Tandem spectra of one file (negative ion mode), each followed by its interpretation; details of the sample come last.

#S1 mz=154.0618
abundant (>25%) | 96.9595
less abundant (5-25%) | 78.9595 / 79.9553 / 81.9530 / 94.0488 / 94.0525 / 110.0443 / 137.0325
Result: Ion formula C6H8N3O2-; adduct and structure open. A better scan would help confirm this. Much of the strong signal is not assigned to this ion. The spectrum may be mixed. Observed at 45 s. Collision energy 15.

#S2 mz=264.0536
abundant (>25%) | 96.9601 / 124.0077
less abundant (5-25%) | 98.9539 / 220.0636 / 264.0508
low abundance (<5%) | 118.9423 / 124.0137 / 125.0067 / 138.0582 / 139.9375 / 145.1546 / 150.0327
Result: Formula candidates: C9H14NO6S- 0.40. Observed at 56 s. Collision energy 15.

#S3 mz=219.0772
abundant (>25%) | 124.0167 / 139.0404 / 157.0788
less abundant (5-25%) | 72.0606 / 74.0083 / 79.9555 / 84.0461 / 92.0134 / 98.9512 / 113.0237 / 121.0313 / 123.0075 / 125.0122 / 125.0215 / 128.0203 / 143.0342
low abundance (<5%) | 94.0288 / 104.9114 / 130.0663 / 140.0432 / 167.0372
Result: Ion C11H11N2O3-, likely [M-H]- of C11H12N2O3; structure open. A better scan would help confirm this. The spectrum may be mixed. Observed at 101 s. Collision energy 15.
Chance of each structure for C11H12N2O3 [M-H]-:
  O=C(O)C1CC2(O)c3ccccc3NC2N1: 27%
  Oxindolylalanine, NC(CC1C(=O)Nc2ccccc21)C(=O)O: 18%
  O=C(O)C1CC2c3ccccc3NOC2N1: 6%
  none of these: 49%
Peak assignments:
  m/z 139.0404 C7H7O3- loss of C4H4N2
  m/z 130.0663 C9H8N- loss of C2H3NO3
  m/z 113.0237 C5H5O3- loss of C6H6N2
  m/z 94.0288 C5H4NO- loss of C6H7NO2
  m/z 84.0461 C4H6NO- loss of C7H5NO2

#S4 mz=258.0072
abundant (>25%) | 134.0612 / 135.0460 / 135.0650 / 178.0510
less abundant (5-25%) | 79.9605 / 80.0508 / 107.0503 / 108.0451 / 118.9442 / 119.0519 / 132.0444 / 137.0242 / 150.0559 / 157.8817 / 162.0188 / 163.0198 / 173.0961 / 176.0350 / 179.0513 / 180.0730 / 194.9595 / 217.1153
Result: Tentative composition C9H8NO6S-. Observed at 106 s. Collision energy 15.
Peak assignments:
  m/z 178.0510 C9H8NO3- loss of SO3
  m/z 176.0350 C9H6NO3- loss of H2O3S
  m/z 150.0559 C8H8NO2- loss of CO4S
  m/z 137.0242 C7H5O3- loss of C2H3NO3S
  m/z 135.0460 C8H7O2- loss of CHNO4S
  m/z 134.0612 C8H8NO- loss of CO5S
  m/z 132.0444 C8H6NO- loss of CH2O5S
  m/z 108.0451 C6H6NO- loss of C3H2O5S
  m/z 107.0503 C7H7O- loss of C2HNO5S
  m/z 80.0508 C5H6N- loss of C4H2O6S

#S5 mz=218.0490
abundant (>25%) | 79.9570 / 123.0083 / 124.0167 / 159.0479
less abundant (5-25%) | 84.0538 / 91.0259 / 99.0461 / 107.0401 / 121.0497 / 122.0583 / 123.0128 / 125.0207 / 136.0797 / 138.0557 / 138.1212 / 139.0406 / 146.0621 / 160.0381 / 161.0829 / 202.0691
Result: Formula candidates: C8H12NO4S- 0.81. If right, neutral C8H13NO4S, [M-H]-. If C8H12NO4S-: assigned ions: 159.0479 C7H11O2S-, 139.0406 C7H7O3-, 138.0557 C7H8NO2-, 123.0128 C3H7O3S-, 121.0497 C4H9O4-, 99.0461 C5H7O2-. Observed at 110 s. Collision energy 15.

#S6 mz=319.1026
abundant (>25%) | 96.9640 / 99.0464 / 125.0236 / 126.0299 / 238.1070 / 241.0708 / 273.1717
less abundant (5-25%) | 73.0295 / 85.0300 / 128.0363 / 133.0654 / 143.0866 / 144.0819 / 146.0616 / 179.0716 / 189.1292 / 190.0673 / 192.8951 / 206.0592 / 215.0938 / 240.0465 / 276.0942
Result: Tentative composition C13H19O9-. A better scan would help confirm this. Observed at 127 s. Collision energy 15.

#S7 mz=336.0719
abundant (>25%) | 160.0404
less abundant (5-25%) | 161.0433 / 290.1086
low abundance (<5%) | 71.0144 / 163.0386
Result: Tentative composition C15H14NO8-. Observed at 133 s. Collision energy 15.
Peak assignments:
  m/z 160.0404 C9H6NO2- loss of C6H8O6

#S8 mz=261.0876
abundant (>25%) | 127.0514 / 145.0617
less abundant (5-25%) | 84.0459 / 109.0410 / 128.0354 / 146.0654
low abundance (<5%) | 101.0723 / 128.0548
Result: Formula candidates: C13H13N2O4- 0.87. If right, neutral C13H14N2O4, [M-H]-. If C13H13N2O4-: main product ions: 145.0617 C5H9N2O3-, 128.0354 C5H6NO3-, 127.0514 C5H7N2O2-, 109.0410 C5H5N2O-, 84.0459 C4H6NO-. Observed at 143 s. Collision energy 15.

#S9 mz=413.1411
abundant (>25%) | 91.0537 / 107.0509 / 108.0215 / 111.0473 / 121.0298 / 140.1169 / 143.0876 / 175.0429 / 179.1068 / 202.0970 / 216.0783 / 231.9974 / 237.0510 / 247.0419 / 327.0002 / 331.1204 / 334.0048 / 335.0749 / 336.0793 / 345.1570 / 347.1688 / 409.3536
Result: Small ions: 143.0876 C11H11-. Observed at 168 s. Collision energy 15.

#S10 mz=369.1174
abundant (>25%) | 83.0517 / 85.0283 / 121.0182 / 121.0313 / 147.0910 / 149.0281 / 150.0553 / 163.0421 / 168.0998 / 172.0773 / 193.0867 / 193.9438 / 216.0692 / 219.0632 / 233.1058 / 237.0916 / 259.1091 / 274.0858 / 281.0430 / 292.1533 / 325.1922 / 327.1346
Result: Neutral losses: C6H8O6 to 193.0867. Small ions: 83.0517 C5H7O-. Observed at 205 s. Collision energy 15.

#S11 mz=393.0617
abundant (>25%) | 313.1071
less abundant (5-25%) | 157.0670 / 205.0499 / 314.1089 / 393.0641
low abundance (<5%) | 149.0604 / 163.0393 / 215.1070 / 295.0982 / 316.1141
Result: Neutral losses: SO3 to 313.1071. Observed at 206 s. Collision energy 15.

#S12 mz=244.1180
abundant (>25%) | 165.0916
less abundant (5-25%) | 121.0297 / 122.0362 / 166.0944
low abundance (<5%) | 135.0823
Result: Formula candidates: C11H18NO5- 0.77. If right, neutral C11H19NO5, [M-H]-. If C11H18NO5-: fragment formulas: 165.0916 C10H13O2-, 135.0823 C9H11O-, 121.0297 C7H5O2-. Observed at 208 s. Collision energy 15.

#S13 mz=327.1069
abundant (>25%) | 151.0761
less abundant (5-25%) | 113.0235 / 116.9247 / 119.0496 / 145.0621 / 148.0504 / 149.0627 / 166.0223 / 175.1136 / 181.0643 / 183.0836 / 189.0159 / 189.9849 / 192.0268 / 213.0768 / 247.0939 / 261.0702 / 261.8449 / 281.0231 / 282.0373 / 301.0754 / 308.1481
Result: Ion C15H19O8-, likely [M-H]- of C15H20O8; structure open. A better scan would help confirm this. Observed at 212 s. Collision energy 15.
Peak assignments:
  m/z 213.0768 C10H13O5- loss of C5H6O3
  m/z 175.1136 C12H15O- loss of C3H4O7
  m/z 151.0761 C9H11O2- loss of C6H8O6
  m/z 119.0496 C8H7O-
  m/z 113.0235 C5H5O3-

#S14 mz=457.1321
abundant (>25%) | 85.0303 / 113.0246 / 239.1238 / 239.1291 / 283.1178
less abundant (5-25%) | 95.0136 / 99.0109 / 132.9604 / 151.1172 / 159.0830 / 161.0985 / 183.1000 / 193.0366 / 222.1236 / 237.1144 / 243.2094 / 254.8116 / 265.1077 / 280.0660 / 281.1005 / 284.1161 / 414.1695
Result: Small ions: 113.0246 C5H5O3-, 85.0303 C4H5O2-. Commonly read as 113.0246 (hexuronic acid or hexose fragment), though other structures fit. Observed at 241 s. Collision energy 15.

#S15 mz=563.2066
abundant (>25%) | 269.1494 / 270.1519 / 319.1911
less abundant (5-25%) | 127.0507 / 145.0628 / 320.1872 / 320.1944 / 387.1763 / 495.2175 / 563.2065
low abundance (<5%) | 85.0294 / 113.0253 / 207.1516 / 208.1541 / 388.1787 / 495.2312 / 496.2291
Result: Formula candidates: C27H35N2O9S- 0.09. Observed at 271 s. Collision energy 15.

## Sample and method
Mass spectrometer: Waters SYNAPT G2-S
